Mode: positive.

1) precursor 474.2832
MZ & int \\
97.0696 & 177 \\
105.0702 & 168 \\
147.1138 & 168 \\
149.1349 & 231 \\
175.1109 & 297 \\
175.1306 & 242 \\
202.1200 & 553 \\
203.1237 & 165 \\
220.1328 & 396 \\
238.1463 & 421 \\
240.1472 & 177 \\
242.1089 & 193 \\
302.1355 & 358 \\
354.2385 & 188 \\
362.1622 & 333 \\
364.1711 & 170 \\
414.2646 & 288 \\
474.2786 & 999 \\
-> Fragments with one fitting formula: 105.0702 C8H9+. Retention time: 8.2 min.

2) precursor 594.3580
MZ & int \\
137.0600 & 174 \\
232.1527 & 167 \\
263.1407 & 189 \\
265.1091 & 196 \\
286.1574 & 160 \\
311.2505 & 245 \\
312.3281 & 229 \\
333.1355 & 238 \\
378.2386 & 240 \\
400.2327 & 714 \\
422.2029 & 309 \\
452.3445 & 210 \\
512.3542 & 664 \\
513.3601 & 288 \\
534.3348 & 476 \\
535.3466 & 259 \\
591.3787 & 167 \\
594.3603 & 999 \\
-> Precursor loses C2H4O2 to 534.3348. Retention time: 8.2 min.

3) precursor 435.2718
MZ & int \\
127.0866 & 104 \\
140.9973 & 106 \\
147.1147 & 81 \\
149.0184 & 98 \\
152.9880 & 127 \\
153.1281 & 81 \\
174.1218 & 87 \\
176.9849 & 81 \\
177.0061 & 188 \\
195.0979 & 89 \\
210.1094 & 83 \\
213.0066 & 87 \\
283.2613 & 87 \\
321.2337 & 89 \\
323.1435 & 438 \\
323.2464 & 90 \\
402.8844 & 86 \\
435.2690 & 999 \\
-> Fragments with one fitting formula: 174.1218 C7H16N3O2+, 153.1281 C10H17O+. Retention time: 9.0 min.

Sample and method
Organism or sample type: Pseudomonas aeruginosa
Mass spectrometer: maXis
Study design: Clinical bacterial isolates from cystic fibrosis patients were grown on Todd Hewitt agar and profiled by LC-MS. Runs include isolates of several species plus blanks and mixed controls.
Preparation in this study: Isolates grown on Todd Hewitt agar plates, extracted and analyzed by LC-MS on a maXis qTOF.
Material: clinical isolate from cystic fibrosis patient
Medium: Todd Hewitt agar
Data set: CF Strains Todd Hewitt Agar
